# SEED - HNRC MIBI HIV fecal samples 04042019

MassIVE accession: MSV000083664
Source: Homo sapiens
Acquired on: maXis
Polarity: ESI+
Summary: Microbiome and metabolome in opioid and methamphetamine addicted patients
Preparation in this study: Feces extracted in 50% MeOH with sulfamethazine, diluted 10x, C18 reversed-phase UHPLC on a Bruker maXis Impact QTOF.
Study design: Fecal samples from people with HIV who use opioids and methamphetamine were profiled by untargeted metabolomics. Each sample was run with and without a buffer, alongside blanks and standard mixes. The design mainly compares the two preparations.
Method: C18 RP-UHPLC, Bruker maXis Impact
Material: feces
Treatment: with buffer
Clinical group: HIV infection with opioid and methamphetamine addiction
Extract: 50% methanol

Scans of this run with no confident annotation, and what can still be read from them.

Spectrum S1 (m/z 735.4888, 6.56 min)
[[87.0459 90], [89.0616 406], [121.0663 196] = C8H9O+, [131.0718 97] = C6H11O3+, [133.0875 889] = C6H13O3+, [134.0911 66], [147.0820 204] = C10H11O+, [149.0976 103] = C10H13O+, [163.1133 53] = C11H15O+, [165.0925 246] = C10H13O2+, [167.1078 46] = C10H15O2+, [175.0982 103] = C8H15O4+, [177.1137 390] = C8H17O4+, [178.1172 40], [191.1083 76] = C12H15O2+, [193.1235 52] = C12H17O2+, [209.1188 91] = C12H17O3+, [211.1342 50] = C12H19O3+, [221.1395 83] = C10H21O5+, [233.1915 765] = C16H25O+, [234.1947 146], [259.2072 123] = C18H27O+, [275.2382 51] = C19H31O+, [277.2175 999] = C18H29O2+, [278.2213 206], [303.2329 57] = C20H31O2+, [321.2438 119] = C20H33O3+, [735.4891 67] = C38H71O13+ precursor]
Assignment: [M+H]+ of C38H70O13; a weak lead is CCCCCCCCc1ccc(OCCOCCOCCOCCOCCOCCOCCOCCOCCOCCOCCOCCO)cc1 or something close to it. Confidence 0.51.
Possible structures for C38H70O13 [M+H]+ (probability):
  CC(C)(C)CC(C)(C)c1ccc(OCCOCCOCCOCCOCCOCCOCCOCCOCCOCCOCCOCCO)cc1, p=30%
  CCCCCCCCc1ccc(OCCOCCOCCOCCOCCOCCOCCOCCOCCOCCOCCOCCO)cc1, p=16%
  other, p=54%

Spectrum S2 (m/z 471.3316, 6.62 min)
[[89.0614 375], [91.0562 46], [93.0715 72] = C7H9+, [119.0504 52] = C8H7O+, [119.0869 55] = C9H11+, [121.0662 917] = C8H9O+, [122.0695 89], [133.0874 401], [135.0821 65] = C9H11O+, [135.1180 35], [147.0817 339] = C10H11O+, [148.0851 42], [149.0973 117] = C10H13O+, [150.0691 45], [159.1183 50] = C12H15+, [163.1130 62] = C11H15O+, [165.0922 570] = C10H13O2+, [166.0958 63], [177.1159 107], [209.1182 135] = C12H17O3+, [233.1912 999] = C16H25O+, [234.1946 192], [271.1548 32], [277.2173 553] = C18H29O2+, [278.2207 119], [359.2065 118]]
Assignment: Tentatively CC(C)(C)CC(C)(C)c1ccc(OCCOCCOCCOCCOCCOCCO)cc1 (C26H46O7, [M+H]+). Likely class: Benzene and substituted derivatives. Confidence 0.64.
Possible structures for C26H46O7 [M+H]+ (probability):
  CC(C)(C)CC(C)(C)c1ccc(OCCOCCOCCOCCOCCOCCO)cc1, p=64%
  other, p=36%

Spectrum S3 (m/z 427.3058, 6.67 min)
[[89.0614 240], [91.0560 36], [93.0714 83] = C7H9+, [119.0503 41] = C8H7O+, [119.0866 50] = C9H11+, [121.0663 999] = C8H9O+, [122.0697 96], [133.0873 234], [135.0824 43] = C9H11O+, [147.0820 200] = C10H11O+, [149.0970 66] = C10H13O+, [150.0689 43], [159.1185 32], [163.1133 40] = C11H15O+, [165.0925 470] = C10H13O2+, [166.0959 57], [177.1252 60], [209.1181 87] = C12H17O3+, [233.1913 593] = C16H25O+ from *CCOc1ccc(C(C)(C)CC(C)(C)C)cc1, [234.1947 112], [277.2169 220] = C18H29O2+ from *CCOCCOc1ccc(C(C)(C)CC(C)(C)C)cc1, [278.2198 41], [315.1802 114]]
Assignment: Likely CC(C)(C)CC(C)(C)c1ccc(OCCOCCOCCOCCOCCO)cc1 (C24H42O6, [M+H]+). Confidence 0.72.
Possible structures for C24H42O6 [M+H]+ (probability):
  CC(C)(C)CC(C)(C)c1ccc(OCCOCCOCCOCCOCCO)cc1, p=72%
  CCCCCC(C)(C)c1ccc(OCCOCCOCCOCCOCCO)cc1, p=3%
  other, p=25%

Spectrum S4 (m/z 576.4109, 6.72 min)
[[89.0616 427], [121.0663 378] = C8H9O+, [133.0874 849] = C6H13O3+, [134.0907 58], [135.0825 42] = C9H11O+, [147.0818 211] = C10H11O+, [149.0978 96] = C10H13O+, [163.1136 67] = C11H15O+, [165.0925 474] = C10H13O2+, [166.0958 56], [167.1080 42] = C10H15O2+, [177.1138 362] = C8H17O4+, [191.1082 62] = C12H15O2+, [209.1185 192] = C12H17O3+, [221.1392 74] = C10H21O5+, [233.1915 839] = C16H25O+, [234.1949 153], [253.1447 47] = C14H21O4+, [259.2068 62] = C18H27O+, [277.2173 999] = C18H29O2+, [278.2206 214], [321.2437 139], [359.2071 42] = C18H31O7+, [447.2590 264], [448.2624 65], [559.3843 324], [560.3874 117], [576.4108 142] = C30H58NO9+ precursor]
Assignment: Tentatively Anapoe-X-114, CC(C)(C)CC(C)(C)c1ccc(OCCOCCOCCOCCOCCOCCOCCOCCO)cc1 (C30H54O9, [M+NH4]+). Likely class: Benzene and substituted derivatives. Confidence 0.59.
Possible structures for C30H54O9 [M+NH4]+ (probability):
  Anapoe-X-114, CC(C)(C)CC(C)(C)c1ccc(OCCOCCOCCOCCOCCOCCOCCOCCO)cc1, p=59%
  other, p=41%

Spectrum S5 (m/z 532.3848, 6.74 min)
[[89.0615 450], [121.0663 617] = C8H9O+, [122.0698 75], [133.0873 823], [134.0906 72], [135.0824 84] = C9H11O+, [147.0818 272] = C10H11O+, [149.0975 147] = C10H13O+, [163.1137 88] = C11H15O+, [165.0924 664] = C10H13O2+, [166.0960 66], [177.1137 341], [191.1074 45] = C12H15O2+, [209.1185 249] = C12H17O3+, [221.1390 65], [233.1910 916] = C16H25O+ from *CCOc1ccc(C(C)(C)CC(C)(C)C)cc1, [234.1944 155], [259.2079 44] = C18H27O+, [277.2174 999] = C18H29O2+ from *CCOCCOc1ccc(C(C)(C)CC(C)(C)C)cc1, [278.2208 234], [315.1796 70], [321.2430 124], [359.2076 61] = C18H31O7+, [403.2333 410] = C20H35O8+ from *c1ccc(OCCOCCOCCOCCOCCOCCOCCO)cc1, [404.2365 97], [515.3576 270], [516.3629 83], [532.3862 48] = C28H54NO8+ precursor]
Assignment: Likely CC(C)(C)CC(C)(C)c1ccc(OCCOCCOCCOCCOCCOCCOCCO)cc1 (C28H50O8, [M+NH4]+). Confidence 0.76.
Possible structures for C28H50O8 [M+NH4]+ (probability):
  CC(C)(C)CC(C)(C)c1ccc(OCCOCCOCCOCCOCCOCCOCCO)cc1, p=76%
  other, p=24%

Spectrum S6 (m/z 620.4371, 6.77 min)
[[89.0613 459] = C4H9O2+, [121.0659 321] = C8H9O+, [133.0874 924] = C6H13O3+, [147.0815 235] = C10H11O+, [149.0968 176] = C10H13O+, [163.1134 115] = C11H15O+, [165.0928 390] = C10H13O2+, [177.1139 458] = C8H17O4+, [209.1183 185] = C12H17O3+, [221.1391 133] = C10H21O5+, [233.1916 588] = C16H25O+, [234.1945 99], [277.2179 999] = C18H29O2+, [278.2201 194], [321.2422 161], [393.9715 226], [413.9758 108], [415.9720 100], [455.9878 179], [475.9940 172], [477.9910 312], [491.2854 155] = C24H43O10+, [540.0063 872], [541.0072 107], [558.0164 276], [603.4097 361], [604.4133 134], [620.4368 217] = C32H62NO10+ precursor]
Assignment: Tentatively Igepal CA, CC(C)(C)CC(C)(C)c1ccc(OCCOCCOCCOCCOCCOCCOCCOCCOCCO)cc1 (C32H58O10, [M+NH4]+). Likely class: Benzene and substituted derivatives. Confidence 0.51.
Possible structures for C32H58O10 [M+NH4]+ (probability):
  Igepal CA, CC(C)(C)CC(C)(C)c1ccc(OCCOCCOCCOCCOCCOCCOCCOCCOCCO)cc1, p=51%
  CCCCCCCCc1ccc(OCCOCCOCCOCCOCCOCCOCCOCCOCCO)cc1, p=13%
  CC(C)CCCCCc1ccc(OCCOCCOCCOCCOCCOCCOCCOCCOCCO)cc1, p=4%
  other, p=32%

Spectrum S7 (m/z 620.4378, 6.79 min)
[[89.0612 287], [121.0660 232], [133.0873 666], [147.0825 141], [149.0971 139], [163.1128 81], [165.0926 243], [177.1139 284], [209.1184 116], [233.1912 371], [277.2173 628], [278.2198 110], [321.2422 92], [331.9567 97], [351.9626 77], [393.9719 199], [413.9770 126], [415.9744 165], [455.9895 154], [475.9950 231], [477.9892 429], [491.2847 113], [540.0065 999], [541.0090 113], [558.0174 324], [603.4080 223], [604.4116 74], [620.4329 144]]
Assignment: Ion formula C32H62NO10+; adduct and structure open.

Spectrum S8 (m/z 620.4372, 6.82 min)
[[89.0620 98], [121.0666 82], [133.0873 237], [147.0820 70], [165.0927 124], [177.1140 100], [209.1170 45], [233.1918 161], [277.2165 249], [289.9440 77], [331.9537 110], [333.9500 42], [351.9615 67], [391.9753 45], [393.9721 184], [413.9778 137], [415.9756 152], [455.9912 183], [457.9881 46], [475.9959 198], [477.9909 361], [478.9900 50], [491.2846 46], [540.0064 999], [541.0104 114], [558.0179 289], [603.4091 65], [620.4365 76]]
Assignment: Ion formula C32H62NO10+; adduct and structure open. A better scan would help confirm this. Much of the strong signal is not assigned to this ion.

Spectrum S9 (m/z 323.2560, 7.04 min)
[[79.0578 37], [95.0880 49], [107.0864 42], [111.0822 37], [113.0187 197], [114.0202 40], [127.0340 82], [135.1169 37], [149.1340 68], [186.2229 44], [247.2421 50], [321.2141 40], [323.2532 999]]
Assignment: Small ions: 111.0822 C7H11O+, 107.0864 C8H11+.

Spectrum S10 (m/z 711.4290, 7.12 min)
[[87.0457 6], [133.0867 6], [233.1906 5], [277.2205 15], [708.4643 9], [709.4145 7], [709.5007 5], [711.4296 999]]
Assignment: Ion formula C36H64NaO12+; adduct and structure open. Another ion of the same compound would help confirm this.

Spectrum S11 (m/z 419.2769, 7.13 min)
[[137.0609 407] = C8H9O2+, [138.0643 48], [175.0826 45], [293.1357 53], [339.2238 45], [419.2766 999] = C23H40NaO5+ precursor]
Assignment: Best ion formula, uncertain: C23H40NaO5+. A better scan would help confirm this. Confidence 0.71.

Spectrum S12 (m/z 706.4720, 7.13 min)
[[87.0461 999], [131.0708 144] = C6H11O3+, [133.0873 258] = C6H13O3+, [147.0817 155] = C10H11O+, [165.0922 132] = C10H13O2+, [175.0980 144] = C8H15O4+, [177.1153 242] = C11H15NO+•, [233.1905 339] = C16H25O+, [234.1979 109], [259.2081 115] = C18H27O+, [277.2170 572] = C18H29O2+, [278.2196 139], [303.2359 100] = C20H31O2+, [706.4758 802] = C36H68NO12+ precursor]
Assignment: Ion formula C36H68NO12+; adduct and structure open. Confidence 0.98.

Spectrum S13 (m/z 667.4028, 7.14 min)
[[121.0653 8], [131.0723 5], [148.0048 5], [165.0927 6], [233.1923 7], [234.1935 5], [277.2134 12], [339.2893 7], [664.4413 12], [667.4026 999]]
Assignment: Ion formula C34H60NaO11+; adduct and structure open. Another ion of the same compound would help confirm this.

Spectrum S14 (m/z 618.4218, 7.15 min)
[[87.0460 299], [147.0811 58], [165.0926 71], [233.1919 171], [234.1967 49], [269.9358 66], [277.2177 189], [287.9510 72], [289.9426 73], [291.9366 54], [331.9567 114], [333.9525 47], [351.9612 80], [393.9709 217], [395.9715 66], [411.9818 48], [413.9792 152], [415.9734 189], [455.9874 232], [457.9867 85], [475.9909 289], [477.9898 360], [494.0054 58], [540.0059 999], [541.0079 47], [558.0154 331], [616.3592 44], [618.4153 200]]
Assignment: Ion formula C32H60NO10+; adduct and structure open. Much of the strong signal is not assigned to this ion.

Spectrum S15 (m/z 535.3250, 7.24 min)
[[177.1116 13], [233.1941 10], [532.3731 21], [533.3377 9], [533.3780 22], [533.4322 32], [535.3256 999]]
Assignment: Best ion formula, uncertain: C28H48NaO8+. A better scan would help confirm this.

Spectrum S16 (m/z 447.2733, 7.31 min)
[[163.1099 40] = C9H16NaO+, [165.0916 270] = C10H13O2+, [369.2929 51], [447.2732 999] = C24H40NaO6+ precursor]
Assignment: Best ion formula, uncertain: C24H40NaO6+. Confidence 0.84.

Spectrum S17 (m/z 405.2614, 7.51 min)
[[151.0771 109] = C9H11O2+, [403.2773 42], [405.2620 999] = C22H38NaO5+ precursor]
Assignment: Best ion formula, uncertain: C22H38NaO5+. A better scan would help confirm this. Confidence 0.74.
Possible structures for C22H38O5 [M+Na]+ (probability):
  misoprostol, CCCCC(C)(O)CC=CC1C(O)CC(=O)C1CCCCCCC(=O)OC, p=17%
  4-(12-hydroxyoctadec-9-enoxy)-4-oxobut-2-enoic acid, CCCCCCC(O)CC=CCCCCCCCCOC(=O)C=CC(=O)O, p=3%
  other, p=80%

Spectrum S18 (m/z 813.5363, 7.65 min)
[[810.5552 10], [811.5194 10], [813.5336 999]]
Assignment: Best ion formula, uncertain: C42H78NaO13+. Another ion of the same compound would help confirm this.

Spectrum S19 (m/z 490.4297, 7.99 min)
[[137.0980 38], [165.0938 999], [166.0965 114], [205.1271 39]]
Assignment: Best ion formula, uncertain: C31H56NO3+. A better scan would help confirm this. Much of the strong signal is not assigned to this ion.
